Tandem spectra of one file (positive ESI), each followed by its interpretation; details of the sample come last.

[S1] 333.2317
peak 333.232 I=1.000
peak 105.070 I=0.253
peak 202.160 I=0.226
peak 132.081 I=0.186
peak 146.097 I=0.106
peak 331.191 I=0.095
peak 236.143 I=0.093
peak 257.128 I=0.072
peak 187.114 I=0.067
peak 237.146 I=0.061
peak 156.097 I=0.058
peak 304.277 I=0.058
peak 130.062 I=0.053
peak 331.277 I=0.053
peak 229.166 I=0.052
Best ion formula, uncertain: C23H29N2+. A better scan would help confirm this. tR 3.5 min.
Peaks: 333.232 = C23H29N2+ (precursor); 236.143 = C17H18N+ loss of C6H11N; 202.160 = C14H20N+; 146.097 = C10H12N+; 132.081 = C9H10N+; 105.070 = C8H9+

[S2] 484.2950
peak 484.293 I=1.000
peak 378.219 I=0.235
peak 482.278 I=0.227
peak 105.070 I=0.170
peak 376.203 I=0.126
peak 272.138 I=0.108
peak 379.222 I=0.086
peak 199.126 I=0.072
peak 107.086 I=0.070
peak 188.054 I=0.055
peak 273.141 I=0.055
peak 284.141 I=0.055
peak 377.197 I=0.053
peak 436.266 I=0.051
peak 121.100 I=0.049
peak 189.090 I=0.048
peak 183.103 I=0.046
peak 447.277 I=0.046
By mass alone: 107.086 C8H11+, 105.070 C8H9+. No confident formula. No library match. tR 3.4 min.

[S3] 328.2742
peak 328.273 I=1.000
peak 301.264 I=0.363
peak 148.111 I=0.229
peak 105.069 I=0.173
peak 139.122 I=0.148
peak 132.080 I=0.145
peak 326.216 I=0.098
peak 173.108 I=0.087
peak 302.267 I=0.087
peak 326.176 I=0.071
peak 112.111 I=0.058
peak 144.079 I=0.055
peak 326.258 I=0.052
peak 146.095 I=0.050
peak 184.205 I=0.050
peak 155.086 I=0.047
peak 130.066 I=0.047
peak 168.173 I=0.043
Precursor loses HCN to 301.264. By mass alone: 173.108 C11H13N2+, 155.086 C12H11+, 130.066 C9H8N+, 105.069 C8H9+. No confident formula. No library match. tR 3.3 min.

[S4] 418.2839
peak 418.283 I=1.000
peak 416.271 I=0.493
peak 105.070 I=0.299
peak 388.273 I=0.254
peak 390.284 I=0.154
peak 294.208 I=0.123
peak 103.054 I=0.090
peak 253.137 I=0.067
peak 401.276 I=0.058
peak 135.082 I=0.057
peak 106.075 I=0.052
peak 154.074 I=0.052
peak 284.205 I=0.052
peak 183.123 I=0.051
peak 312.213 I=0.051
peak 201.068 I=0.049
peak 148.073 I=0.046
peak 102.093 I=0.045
Precursor loses CH2O to 388.273. By mass alone: 105.070 C8H9+, 103.054 C8H7+. No confident formula. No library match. tR 3.5 min.

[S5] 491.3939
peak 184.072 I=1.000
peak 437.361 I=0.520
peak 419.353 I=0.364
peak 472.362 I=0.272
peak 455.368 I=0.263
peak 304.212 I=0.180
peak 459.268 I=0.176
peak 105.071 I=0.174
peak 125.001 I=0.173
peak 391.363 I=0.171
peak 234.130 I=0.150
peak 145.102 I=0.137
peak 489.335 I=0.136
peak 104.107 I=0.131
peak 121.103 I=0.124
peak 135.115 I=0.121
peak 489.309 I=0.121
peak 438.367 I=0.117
Precursor loses 3 H2O to 437.361. By mass alone: 145.102 C11H13+, 105.071 C8H9+, 104.107 C5H14NO+. No confident formula. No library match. tR 3.4 min.

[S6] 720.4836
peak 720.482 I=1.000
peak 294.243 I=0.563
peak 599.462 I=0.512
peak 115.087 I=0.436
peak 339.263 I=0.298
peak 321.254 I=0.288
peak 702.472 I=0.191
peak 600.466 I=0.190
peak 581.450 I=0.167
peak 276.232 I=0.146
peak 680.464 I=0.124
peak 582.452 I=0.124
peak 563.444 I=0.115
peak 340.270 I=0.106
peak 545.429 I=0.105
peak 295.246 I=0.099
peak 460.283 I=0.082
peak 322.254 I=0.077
Precursor loses H2O to 702.472. By mass alone: 115.087 C5H11N2O+. No confident formula. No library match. tR 3.8 min.

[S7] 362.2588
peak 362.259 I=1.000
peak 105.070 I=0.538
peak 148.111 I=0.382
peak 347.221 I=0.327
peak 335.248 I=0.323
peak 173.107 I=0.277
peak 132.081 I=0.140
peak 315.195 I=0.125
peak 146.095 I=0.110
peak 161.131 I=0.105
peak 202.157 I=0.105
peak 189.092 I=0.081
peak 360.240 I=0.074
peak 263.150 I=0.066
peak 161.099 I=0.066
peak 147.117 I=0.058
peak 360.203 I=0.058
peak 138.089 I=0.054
Best ion formula, uncertain: C24H32N3+. tR 3.3 min.
Peaks: 362.259 = C24H32N3+ (precursor); 335.248 = C23H31N2+ loss of HCN; 173.107 = C11H13N2+; 148.111 = C10H14N+; 147.117 = C11H15+; 132.081 = C9H10N+; 105.070 = C8H9+

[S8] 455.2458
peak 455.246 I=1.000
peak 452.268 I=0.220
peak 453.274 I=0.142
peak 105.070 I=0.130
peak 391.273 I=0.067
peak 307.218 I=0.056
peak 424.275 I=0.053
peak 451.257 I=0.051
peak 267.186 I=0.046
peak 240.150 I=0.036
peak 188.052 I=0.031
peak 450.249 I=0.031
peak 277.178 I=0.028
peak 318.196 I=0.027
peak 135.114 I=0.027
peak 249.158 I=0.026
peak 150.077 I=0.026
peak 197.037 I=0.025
By mass alone: 105.070 C8H9+. No confident formula. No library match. tR 3.5 min.

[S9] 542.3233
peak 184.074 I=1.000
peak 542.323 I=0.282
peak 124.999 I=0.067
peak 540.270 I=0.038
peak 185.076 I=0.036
The ion is C28H49NO7P+. Likely class: Glycerophospholipids. tR 3.9 min.
Peaks: 184.074 = C5H15NO4P+; 124.999 = C2H6O4P+

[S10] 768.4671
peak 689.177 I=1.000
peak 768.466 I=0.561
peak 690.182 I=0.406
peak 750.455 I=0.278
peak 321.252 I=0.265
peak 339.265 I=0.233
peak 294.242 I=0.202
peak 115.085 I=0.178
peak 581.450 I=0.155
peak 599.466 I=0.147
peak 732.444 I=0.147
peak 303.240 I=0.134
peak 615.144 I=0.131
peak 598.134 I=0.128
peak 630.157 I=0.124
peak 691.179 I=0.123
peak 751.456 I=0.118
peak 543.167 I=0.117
Precursor loses H2O to 750.455, 2 H2O to 732.444. No confident formula. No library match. tR 3.3 min.

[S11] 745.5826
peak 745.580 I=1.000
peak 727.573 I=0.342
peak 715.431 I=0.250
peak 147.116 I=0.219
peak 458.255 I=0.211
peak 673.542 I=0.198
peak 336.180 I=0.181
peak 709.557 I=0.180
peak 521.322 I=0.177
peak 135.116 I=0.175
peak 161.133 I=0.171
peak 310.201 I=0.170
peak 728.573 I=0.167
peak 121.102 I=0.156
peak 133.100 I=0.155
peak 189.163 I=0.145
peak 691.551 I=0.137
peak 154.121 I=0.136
Best ion formula, uncertain: C42H81O10+. tR 3.6 min.

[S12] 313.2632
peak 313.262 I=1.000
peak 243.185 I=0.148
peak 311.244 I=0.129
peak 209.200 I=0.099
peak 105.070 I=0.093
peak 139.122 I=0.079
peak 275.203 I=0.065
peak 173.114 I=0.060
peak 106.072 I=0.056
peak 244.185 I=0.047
Best ion formula, uncertain: C21H33N2+. A better scan would help confirm this. tR 3.8 min.

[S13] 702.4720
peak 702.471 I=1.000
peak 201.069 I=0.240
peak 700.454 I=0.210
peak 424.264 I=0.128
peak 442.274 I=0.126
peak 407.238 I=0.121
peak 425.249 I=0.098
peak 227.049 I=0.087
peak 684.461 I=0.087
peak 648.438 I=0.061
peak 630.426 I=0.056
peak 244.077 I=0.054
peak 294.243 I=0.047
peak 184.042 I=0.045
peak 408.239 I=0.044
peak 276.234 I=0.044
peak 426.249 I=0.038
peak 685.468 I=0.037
Precursor loses H2O to 684.461. No confident formula. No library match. tR 3.9 min.

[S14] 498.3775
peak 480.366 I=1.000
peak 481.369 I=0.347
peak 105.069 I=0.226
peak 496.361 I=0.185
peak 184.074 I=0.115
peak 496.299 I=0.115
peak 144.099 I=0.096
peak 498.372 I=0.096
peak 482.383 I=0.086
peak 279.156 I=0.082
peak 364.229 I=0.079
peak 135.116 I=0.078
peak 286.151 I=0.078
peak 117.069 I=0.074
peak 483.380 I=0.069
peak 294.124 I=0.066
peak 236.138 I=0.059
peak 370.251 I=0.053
Precursor loses H2O to 480.366. By mass alone: 117.069 C9H9+, 105.069 C8H9+. No confident formula. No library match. tR 3.5 min.

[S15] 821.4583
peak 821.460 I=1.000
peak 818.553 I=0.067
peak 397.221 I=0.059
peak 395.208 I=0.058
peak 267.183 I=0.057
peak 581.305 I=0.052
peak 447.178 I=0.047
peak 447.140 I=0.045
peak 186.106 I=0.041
Best ion formula, uncertain: C42H66N6NaO7S+. Another ion of the same compound would help confirm this. tR 3.6 min.
Peaks: 821.460 = C42H66N6NaO7S+ (precursor); 186.106 = C8H16N3S+

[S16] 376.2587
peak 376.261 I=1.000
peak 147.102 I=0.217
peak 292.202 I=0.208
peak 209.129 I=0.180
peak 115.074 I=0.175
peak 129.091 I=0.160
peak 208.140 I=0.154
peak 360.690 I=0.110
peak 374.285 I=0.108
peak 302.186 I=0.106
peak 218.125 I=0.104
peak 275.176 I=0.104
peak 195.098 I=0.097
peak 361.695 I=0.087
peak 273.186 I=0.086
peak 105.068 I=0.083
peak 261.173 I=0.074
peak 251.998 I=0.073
The ion is C21H34N3O3+. A better scan would help confirm this. tR 3.7 min.

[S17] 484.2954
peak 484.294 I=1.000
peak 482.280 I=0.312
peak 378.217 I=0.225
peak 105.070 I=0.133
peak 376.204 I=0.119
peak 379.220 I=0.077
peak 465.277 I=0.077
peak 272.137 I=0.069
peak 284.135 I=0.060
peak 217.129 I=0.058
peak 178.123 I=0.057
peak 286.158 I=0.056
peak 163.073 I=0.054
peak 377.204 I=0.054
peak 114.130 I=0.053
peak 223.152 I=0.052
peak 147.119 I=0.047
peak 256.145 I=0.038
By mass alone: 105.070 C8H9+. No confident formula. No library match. tR 3.5 min.

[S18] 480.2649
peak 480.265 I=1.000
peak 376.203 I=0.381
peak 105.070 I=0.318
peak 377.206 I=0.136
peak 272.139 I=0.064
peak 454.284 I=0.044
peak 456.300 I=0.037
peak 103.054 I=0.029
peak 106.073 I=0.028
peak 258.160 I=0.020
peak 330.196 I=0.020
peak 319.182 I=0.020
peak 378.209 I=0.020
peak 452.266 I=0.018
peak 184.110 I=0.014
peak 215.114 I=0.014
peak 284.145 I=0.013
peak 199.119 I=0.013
Best ion formula, uncertain: C31H34N3O2+. tR 3.2 min.
Peaks: 480.265 = C31H34N3O2+ (precursor); 376.203 = C23H26N3O2+; 330.196 = C22H24N3+; 319.182 = C21H23N2O+; 272.139 = C15H18N3O2+; 258.160 = C15H20N3O+; 105.070 = C8H9+; 103.054 = C8H7+

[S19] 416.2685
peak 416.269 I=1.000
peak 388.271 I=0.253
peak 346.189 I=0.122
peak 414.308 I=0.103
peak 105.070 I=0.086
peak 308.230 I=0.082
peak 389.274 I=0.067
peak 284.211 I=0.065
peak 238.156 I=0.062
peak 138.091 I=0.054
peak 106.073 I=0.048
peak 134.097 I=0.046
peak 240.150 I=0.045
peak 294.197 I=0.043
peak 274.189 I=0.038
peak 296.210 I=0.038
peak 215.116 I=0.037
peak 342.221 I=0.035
By mass alone: 138.091 C8H12NO+, 134.097 C9H12N+, 105.070 C8H9+. No confident formula. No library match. tR 3.3 min.

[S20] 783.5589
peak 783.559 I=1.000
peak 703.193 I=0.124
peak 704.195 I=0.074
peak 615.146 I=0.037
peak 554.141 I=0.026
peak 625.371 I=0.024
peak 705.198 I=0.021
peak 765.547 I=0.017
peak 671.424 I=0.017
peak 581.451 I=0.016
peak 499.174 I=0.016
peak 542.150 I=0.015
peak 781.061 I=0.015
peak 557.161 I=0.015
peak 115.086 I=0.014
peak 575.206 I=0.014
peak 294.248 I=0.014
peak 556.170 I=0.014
Best ion formula, uncertain: C42H80NaO11+. Another ion of the same compound would help confirm this. tR 3.4 min.

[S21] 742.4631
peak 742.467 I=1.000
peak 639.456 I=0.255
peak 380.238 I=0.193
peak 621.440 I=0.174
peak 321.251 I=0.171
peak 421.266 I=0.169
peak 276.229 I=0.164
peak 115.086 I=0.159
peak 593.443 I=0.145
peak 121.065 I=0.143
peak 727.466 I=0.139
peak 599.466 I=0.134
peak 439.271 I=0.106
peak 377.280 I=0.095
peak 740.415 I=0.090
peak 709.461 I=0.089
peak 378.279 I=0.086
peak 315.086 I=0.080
By mass alone: 121.065 C8H9O+, 115.086 C5H11N2O+. No confident formula. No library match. tR 3.8 min.

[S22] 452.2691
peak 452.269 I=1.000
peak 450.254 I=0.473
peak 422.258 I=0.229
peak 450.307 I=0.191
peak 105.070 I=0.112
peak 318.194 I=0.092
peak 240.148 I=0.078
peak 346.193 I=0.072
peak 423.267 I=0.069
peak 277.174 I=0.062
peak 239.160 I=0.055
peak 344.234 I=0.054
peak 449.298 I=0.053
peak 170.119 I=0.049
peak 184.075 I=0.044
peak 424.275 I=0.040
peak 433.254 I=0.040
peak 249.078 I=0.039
Precursor loses CH2O to 422.258. By mass alone: 105.070 C8H9+. No confident formula. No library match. tR 3.5 min.

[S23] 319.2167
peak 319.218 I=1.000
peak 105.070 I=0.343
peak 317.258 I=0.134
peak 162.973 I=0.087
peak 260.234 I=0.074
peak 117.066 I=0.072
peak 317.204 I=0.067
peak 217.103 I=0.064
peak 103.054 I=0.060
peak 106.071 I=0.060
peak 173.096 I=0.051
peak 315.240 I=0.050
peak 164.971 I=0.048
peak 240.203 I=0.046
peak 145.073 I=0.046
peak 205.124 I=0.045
The ion is C22H27N2+. A better scan would help confirm this. tR 3.3 min.

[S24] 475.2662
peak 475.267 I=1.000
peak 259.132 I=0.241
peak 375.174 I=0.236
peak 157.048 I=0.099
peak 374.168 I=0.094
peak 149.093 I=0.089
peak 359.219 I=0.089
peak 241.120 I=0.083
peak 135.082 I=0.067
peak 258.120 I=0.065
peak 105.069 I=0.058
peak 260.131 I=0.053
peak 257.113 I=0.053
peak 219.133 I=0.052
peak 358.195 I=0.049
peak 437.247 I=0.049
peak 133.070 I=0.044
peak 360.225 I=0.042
Best ion formula, uncertain: C25H40NaO7+. Another ion of the same compound would help confirm this. tR 3.9 min.

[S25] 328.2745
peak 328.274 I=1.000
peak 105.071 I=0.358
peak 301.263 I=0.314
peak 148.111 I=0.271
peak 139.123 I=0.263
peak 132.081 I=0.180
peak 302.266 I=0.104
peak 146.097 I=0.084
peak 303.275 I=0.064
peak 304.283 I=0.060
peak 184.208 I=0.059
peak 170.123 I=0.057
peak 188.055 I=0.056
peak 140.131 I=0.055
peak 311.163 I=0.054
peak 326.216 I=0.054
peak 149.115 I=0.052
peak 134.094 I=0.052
Precursor loses HCN to 301.263. By mass alone: 146.097 C10H12N+, 139.123 C8H15N2+, 132.081 C9H10N+. No confident formula. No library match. tR 3.3 min.

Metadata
Species: Cyanobacteria
Acquired on: maXis
Study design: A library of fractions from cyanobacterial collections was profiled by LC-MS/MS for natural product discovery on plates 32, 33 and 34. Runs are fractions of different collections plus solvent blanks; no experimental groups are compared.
Title: Cyanobacteria Plate 32 33 34
